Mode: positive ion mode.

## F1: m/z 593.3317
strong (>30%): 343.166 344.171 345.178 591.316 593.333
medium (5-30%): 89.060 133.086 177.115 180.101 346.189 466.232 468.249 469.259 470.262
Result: Ion C33H45N4O6+, likely [M+H]+ of C33H44N4O6; structure open. Likely class: Tetrapyrroles and derivatives. Estimated probability 0.89. tR 3.8 min.
Candidates for C33H44N4O6 [M+H]+, with the chance of each: Urobilinogen, CCC1=C(C)C(Cc2[nH]c(Cc3[nH]c(CC4NC(=O)C(C)=C4CC)c(C)c3CCC(=O)O)c(CCC(=O)O)c2C)NC1=O: 0.47; C=CC1=C(C)C(Cc2[nH]c(Cc3[nH]c(CC4NC(=O)C(C)C4CC)c(C)c3CCC(=O)O)c(CCC(=O)O)c2C)NC1=O: 0.04; CCC1=C(C)C(Cc2[nH]c(Cc3[nH]c(CC4NC(=O)C(CC)=C4C)c(C)c3CCC(=O)O)c(CCC(=O)O)c2C)NC1=O: 0.03; not listed: 0.46
Peak assignments: m/z 180.101 C10H14NO2+; m/z 343.166 C22H21N3O+•; m/z 344.171 C19H24N2O4+•; m/z 345.178 C14H25N4O6+; m/z 346.189 C19H26N2O4+•; m/z 466.232 C26H32N3O5+ loss of C7H13NO; m/z 468.249 C26H34N3O5+ loss of C7H11NO; m/z 469.259 C28H37O6+ loss of C5H8N4; m/z 470.262 C26H36N3O5+ loss of C7H9NO; m/z 593.333 C33H45N4O6+ precursor

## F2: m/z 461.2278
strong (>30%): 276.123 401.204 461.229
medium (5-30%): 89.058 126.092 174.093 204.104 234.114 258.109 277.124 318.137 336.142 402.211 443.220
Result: Ion formula probably C24H33N2O7+. Estimated probability 0.57. tR 3.8 min.
Peak assignments: m/z 258.109 C12H18O6+•; m/z 276.123 C15H18NO4+ loss of C9H15NO3; m/z 336.142 C17H22NO6+ loss of C7H11NO; m/z 401.204 C22H29N2O5+ loss of C2H4O2; m/z 461.229 C24H33N2O7+ precursor

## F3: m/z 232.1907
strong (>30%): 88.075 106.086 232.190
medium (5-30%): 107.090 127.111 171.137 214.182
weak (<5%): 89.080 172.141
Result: Likely N,N-bis(2-hydroxyethyl)octanamide, CCCCCCCC(=O)N(CCO)CCO (C12H25NO3, [M+H]+). Likely class: Fatty Acyls. Estimated probability 0.78. tR 3.9 min.
Candidates for C12H25NO3 [M+H]+, with the chance of each: N,N-bis(2-hydroxyethyl)octanamide, CCCCCCCC(=O)N(CCO)CCO: 0.78; not listed: 0.22
Peak assignments: m/z 88.075 C4H10NO+ loss of C8H16O2; m/z 106.086 C4H12NO2+ (piece *N(CCO)CCO); m/z 127.111 C8H15O+ (piece *C(=O)CCCCCCC); m/z 171.137 C10H19O2+ loss of C2H7NO; m/z 232.190 C12H26NO3+ precursor

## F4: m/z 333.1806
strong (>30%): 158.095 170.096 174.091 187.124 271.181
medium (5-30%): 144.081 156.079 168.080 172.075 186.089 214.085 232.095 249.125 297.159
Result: Ion C18H25N2O4+, likely [M+H]+ of C18H24N2O4; structure open. tR 3.9 min.

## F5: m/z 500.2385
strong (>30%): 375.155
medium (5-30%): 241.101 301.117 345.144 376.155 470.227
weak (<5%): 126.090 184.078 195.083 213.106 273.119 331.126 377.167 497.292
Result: Ion formula probably C26H34N3O7+. A better scan would help confirm this. Estimated probability 0.75. tR 3.9 min.
Peak assignments: m/z 241.101 C19H13+; m/z 301.117 C16H17N2O4+ loss of C10H17NO3; m/z 331.126 C17H19N2O5+ loss of C9H15NO2; m/z 345.144 C18H21N2O5+ loss of C8H13NO2; m/z 375.155 C19H23N2O6+ loss of C7H11NO; m/z 470.227 C25H32N3O6+ loss of CH2O

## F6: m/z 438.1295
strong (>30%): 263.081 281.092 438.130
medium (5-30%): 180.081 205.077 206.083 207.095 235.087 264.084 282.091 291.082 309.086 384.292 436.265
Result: Ion C22H20N3O7+, likely [M+H]+ of C22H19N3O7; structure open. Likely class: Carboxylic acids and derivatives. Estimated probability 0.87. tR 3.9 min.
Candidates for C22H19N3O7 [M+H]+, with the chance of each: O=C(O)CCC(NC(=O)c1cc2c([nH]c3ccccc32)c(-c2ccc(CO)o2)n1)C(=O)O (in silico): 0.21; not listed: 0.79
Peak assignments: m/z 206.083 C14H10N2+•; m/z 235.087 C15H11N2O+; m/z 263.081 C16H11N2O2+ loss of C6H9NO5; m/z 281.092 C16H13N2O3+ loss of C6H7NO4; m/z 282.091 C20H12NO+ loss of C2H8N2O6; m/z 309.086 C17H13N2O4+ loss of C5H7NO3; m/z 438.130 C22H20N3O7+ precursor

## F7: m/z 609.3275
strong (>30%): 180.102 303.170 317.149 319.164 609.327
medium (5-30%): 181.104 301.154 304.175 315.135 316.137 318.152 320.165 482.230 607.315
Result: Ion C33H45N4O7+, likely [M+H]+ of C33H44N4O7; structure open. Likely class: Tetrapyrroles and derivatives. Estimated probability 0.79. tR 4.0 min.
Candidates for C33H44N4O7 [M+H]+, with the chance of each: CCC1=C(C)C(Cc2[nH]c(Cc3[nH]c(CC4NC(=O)C(C)=C4CCO)c(C)c3CCC(=O)O)c(CCC(=O)O)c2C)NC1=O: 0.30; CC=C1C(=O)NC(Cc2[nH]c(Cc3[nH]c(=CC4NC(=O)C(C)C4CC)c(=CO)c3CCC(=O)O)c(CCC(=O)O)c2C)C1C: 0.04; CCC1C(=O)NC(Cc2[nH]c(Cc3[nH]c(C=C4NC(=O)C(C)C4CC)c(C)c3CCC(=O)O)c(CCC(=O)O)c2C)C1=CO: 0.04; not listed: 0.62
Peak assignments: m/z 180.102 C10H14NO2+; m/z 301.154 C17H21N2O3+; m/z 303.170 C17H23N2O3+; m/z 316.137 C14H22NO7+; m/z 317.149 C17H21N2O4+; m/z 319.164 C17H23N2O4+; m/z 482.230 C31H32NO4+ loss of C2H13N3O3; m/z 609.327 C33H45N4O7+ precursor

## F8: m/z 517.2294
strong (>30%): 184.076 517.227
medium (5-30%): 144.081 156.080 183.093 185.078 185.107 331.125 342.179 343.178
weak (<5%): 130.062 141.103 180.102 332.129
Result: Small ions: 156.080 C11H10N+, 144.081 C10H10N+. tR 4.1 min.

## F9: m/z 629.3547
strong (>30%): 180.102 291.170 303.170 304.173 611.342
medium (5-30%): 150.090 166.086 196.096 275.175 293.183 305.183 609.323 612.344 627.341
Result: Ion formula probably C33H49N4O8+. Estimated probability 0.60. tR 4.1 min.
Peak assignments: m/z 150.090 C7H10N4+•; m/z 166.086 C9H12NO2+; m/z 180.102 C10H14NO2+; m/z 196.096 C10H14NO3+; m/z 275.175 C16H23N2O2+; m/z 291.170 C16H23N2O3+; m/z 303.170 C17H23N2O3+; m/z 611.342 C33H47N4O7+ loss of H2O

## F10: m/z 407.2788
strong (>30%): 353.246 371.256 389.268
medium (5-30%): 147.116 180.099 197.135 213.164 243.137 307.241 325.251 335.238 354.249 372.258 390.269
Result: Tentatively 3-alpha-7-beta-12-keto, CC(CCC(=O)O)C1CCC2C3C(O)CC4CC(O)CCC4(C)C3CC(=O)C12C (C24H38O5, [M+H]+). Likely class: Steroids and steroid derivatives. Estimated probability 0.56. tR 4.1 min.
Candidates for C24H38O5 [M+H]+, with the chance of each: 3-alpha-7-beta-12-keto, CC(CCC(=O)O)C1CCC2C3C(O)CC4CC(O)CCC4(C)C3CC(=O)C12C: 0.56; 3alpha,12beta-Dihydroxy-11-oxo-5beta-cholan-24-oic Acid, CC(CCC(=O)O)C1CCC2C3CCC4CC(O)CCC4(C)C3C(=O)C(O)C12C: 0.05; CC(CCC(=O)O)C1CC(=O)C2C3CCC4CC(O)CCC4(C)C3CC(O)C12C: 0.04; not listed: 0.35
Peak assignments: m/z 147.116 C11H15+; m/z 213.164 C16H21+ loss of C8H18O5; m/z 307.241 C23H31+ loss of CH8O5; m/z 325.251 C23H33O+ loss of CH6O4; m/z 353.246 C24H33O2+ loss of 3 H2O; m/z 371.256 C24H35O3+ loss of 2 H2O; m/z 389.268 C24H37O4+ loss of H2O

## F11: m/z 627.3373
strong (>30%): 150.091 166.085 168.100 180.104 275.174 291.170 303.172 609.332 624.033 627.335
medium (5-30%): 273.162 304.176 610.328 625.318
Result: Ion formula probably C33H47N4O8+. This ion alone may not settle the call. Estimated probability 0.51. tR 4.1 min.
Peak assignments: m/z 150.091 C9H12NO+; m/z 166.085 C9H12NO2+; m/z 168.100 C7H12N4O+•; m/z 273.162 C21H21+; m/z 275.174 C16H23N2O2+; m/z 291.170 C16H23N2O3+; m/z 303.172 C20H21N3+•; m/z 627.335 C33H47N4O8+ precursor

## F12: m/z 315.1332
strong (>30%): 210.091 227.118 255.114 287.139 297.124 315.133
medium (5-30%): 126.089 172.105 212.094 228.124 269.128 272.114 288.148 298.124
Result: Ion C17H19N2O4+, likely [M+H]+ of C17H18N2O4; structure open. Estimated probability 0.91. tR 4.1 min.
Candidates for C17H18N2O4 [M+H]+, with the chance of each: C=CC1=C(C)C(=O)NC1=Cc1[nH]c(C=O)c(CCC(=O)O)c1C: 0.18; C=CC1=C(C)C(=Cc2[nH]c(C=O)c(CCC(=O)O)c2C)NC1=O: 0.09; not listed: 0.73
Peak assignments: m/z 210.091 C14H12NO+ loss of C3H7NO3; m/z 212.094 C13H12N2O+•; m/z 227.118 C14H15N2O+ loss of C3H4O3; m/z 269.128 C16H17N2O2+ loss of CH2O2; m/z 272.114 C15H16N2O3+•; m/z 287.139 C16H19N2O3+ loss of CO; m/z 297.124 C17H17N2O3+ loss of H2O; m/z 315.133 C17H19N2O4+ precursor

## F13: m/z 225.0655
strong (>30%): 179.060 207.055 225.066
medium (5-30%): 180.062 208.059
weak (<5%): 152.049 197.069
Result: Likely phenazine-1-carboxylic acid, O=C(O)c1cccc2nc3ccccc3nc12 (C13H8N2O2, [M+H]+). Likely class: Diazanaphthalenes. Estimated probability 0.89. tR 4.1 min.
Candidates for C13H8N2O2 [M+H]+, with the chance of each: phenazine-1-carboxylic acid, O=C(O)c1cccc2nc3ccccc3nc12: 0.89; not listed: 0.11
Peak assignments: m/z 179.060 C12H7N2+ loss of CH2O2; m/z 207.055 C13H7N2O+ loss of H2O; m/z 225.066 C13H9N2O2+ precursor

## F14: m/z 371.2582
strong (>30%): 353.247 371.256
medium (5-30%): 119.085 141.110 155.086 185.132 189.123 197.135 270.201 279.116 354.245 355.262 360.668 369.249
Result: Mass differences fit H2O to 353.247. Small ions: 155.086 C12H11+, 119.085 C9H11+. tR 4.2 min.

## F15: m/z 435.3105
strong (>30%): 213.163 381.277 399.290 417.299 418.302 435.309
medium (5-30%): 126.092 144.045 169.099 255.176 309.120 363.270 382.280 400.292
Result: Composition C26H43O5+; not identified further. tR 4.2 min.

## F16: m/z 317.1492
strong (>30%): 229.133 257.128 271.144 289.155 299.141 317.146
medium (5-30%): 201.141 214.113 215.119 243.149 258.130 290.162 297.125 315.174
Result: Mass differences fit CO to 289.155, CH2O2 to 271.144, C2H4O2 to 257.128, C2H2O3 to 243.149. tR 4.2 min.

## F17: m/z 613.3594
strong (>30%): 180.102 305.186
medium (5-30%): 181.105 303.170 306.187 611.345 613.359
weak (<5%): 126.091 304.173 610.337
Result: Ion C33H49N4O7+, likely [M+H]+ of C33H48N4O7; structure open. Likely class: Tetrapyrroles and derivatives. Estimated probability 0.70. tR 4.2 min.
Peak assignments: m/z 180.102 C10H14NO2+; m/z 303.170 C17H23N2O3+; m/z 305.186 C17H25N2O3+; m/z 613.359 C33H49N4O7+ precursor

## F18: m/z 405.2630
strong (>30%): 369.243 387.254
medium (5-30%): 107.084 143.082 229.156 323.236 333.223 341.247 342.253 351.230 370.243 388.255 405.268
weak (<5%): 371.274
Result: Composition C24H37O5+; not identified further. A better scan would help confirm this. tR 4.2 min.

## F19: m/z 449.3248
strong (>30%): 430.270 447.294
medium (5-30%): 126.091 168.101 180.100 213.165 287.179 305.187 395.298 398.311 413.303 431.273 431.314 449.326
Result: Ion formula probably C27H45O5+. A better scan would help confirm this. Much of the strong signal is not assigned to this ion. tR 4.2 min.

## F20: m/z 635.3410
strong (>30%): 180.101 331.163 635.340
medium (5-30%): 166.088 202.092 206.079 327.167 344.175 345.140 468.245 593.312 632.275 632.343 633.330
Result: Ion C33H48N4NaO7+, likely [M+Na]+ of C33H48N4O7; structure open. This ion alone may not settle the call. Estimated probability 0.71. tR 4.2 min.
Peak assignments: m/z 180.101 C10H14NO2+; m/z 206.079 C9H10N4O2+•; m/z 344.175 C22H22N3O+; m/z 468.245 C24H35N3NaO5+ loss of C9H13NO2; m/z 635.340 C33H48N4NaO7+ precursor

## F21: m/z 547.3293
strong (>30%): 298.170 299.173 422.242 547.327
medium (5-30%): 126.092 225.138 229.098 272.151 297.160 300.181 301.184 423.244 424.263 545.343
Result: Ion C32H43N4O4+, likely [M+H]+ of C32H42N4O4; structure open. A better scan would help confirm this. Estimated probability 0.74. tR 4.2 min.
Peak assignments: m/z 225.138 C15H17N2+; m/z 272.151 C16H20N2O2+•; m/z 298.170 C23H22+•; m/z 422.242 C25H32N3O3+ loss of C7H11NO; m/z 424.263 C30H34NO+ loss of C2H9N3O3; m/z 547.327 C32H43N4O4+ precursor

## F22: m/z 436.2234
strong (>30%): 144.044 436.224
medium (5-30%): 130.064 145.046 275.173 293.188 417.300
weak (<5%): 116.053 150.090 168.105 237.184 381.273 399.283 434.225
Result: Ion formula probably C25H30N3O4+. A better scan would help confirm this. Estimated probability 0.81. tR 4.3 min.
Peak assignments: m/z 144.044 C9H6NO+; m/z 436.224 C25H30N3O4+ precursor

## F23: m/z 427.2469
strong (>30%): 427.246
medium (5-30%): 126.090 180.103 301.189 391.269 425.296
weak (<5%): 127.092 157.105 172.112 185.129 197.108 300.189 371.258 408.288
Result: Mass differences fit HCl to 391.269. Small ions: 172.112 C12H14N+. tR 4.3 min.

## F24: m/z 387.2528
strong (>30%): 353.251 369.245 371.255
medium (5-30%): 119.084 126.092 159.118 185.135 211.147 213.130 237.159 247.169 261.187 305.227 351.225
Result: Composition C24H35O4+; not identified further. Much of the strong signal is not assigned to this ion. tR 4.3 min.

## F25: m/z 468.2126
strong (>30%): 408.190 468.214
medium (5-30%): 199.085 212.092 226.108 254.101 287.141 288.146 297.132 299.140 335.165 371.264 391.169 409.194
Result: Ion formula probably C25H30N3O6+. A better scan would help confirm this. Estimated probability 0.80. tR 4.3 min.
Peak assignments: m/z 212.092 C10H14NO4+; m/z 226.108 C11H16NO4+; m/z 254.101 C12H16NO5+; m/z 287.141 C19H17N3+•; m/z 288.146 C16H20N2O3+•; m/z 297.132 C15H21O6+ loss of C10H9N3; m/z 299.140 C20H17N3+•; m/z 335.165 C22H23O3+ loss of C3H7N3O3; m/z 408.190 C23H26N3O4+ loss of C2H4O2; m/z 468.214 C25H30N3O6+ precursor

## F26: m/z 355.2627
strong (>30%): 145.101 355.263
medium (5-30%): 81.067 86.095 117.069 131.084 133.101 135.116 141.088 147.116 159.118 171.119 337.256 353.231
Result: Small ions: 147.116 C11H15+, 145.101 C11H13+, 135.116 C10H15+, 133.101 C10H13+, 117.069 C9H9+. tR 4.3 min.

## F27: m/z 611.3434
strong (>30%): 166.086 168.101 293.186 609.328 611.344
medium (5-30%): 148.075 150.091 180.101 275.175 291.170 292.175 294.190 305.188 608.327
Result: Ion C33H47N4O7+, likely [M+H]+ of C33H46N4O7; structure open. Estimated probability 0.81. tR 4.4 min.
Peak assignments: m/z 148.075 C9H10NO+; m/z 150.091 C9H12NO+; m/z 166.086 C9H12NO2+; m/z 168.101 C9H14NO2+; m/z 180.101 C10H14NO2+; m/z 275.175 C16H23N2O2+; m/z 291.170 C16H23N2O3+; m/z 293.186 C16H25N2O3+; m/z 305.188 C22H25O+; m/z 611.344 C33H47N4O7+ precursor

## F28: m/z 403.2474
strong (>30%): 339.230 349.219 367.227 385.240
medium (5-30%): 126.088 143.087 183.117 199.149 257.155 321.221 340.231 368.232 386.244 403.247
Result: Composition C24H35O5+; not identified further. A better scan would help confirm this. tR 4.4 min.

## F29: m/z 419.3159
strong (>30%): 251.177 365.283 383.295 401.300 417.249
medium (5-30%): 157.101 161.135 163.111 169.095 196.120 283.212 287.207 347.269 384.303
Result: Composition C26H43O4+; not identified further. tR 4.4 min.

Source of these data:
Source: Homo sapiens
Acquired on: maXis impact HD
Study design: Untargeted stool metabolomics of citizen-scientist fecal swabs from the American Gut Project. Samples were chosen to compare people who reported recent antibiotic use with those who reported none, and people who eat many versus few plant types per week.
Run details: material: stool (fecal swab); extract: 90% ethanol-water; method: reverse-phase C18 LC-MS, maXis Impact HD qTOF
Dataset: American Gut Phase 1 - Metabolomics
Tags: human, stool, fecal, metabolome
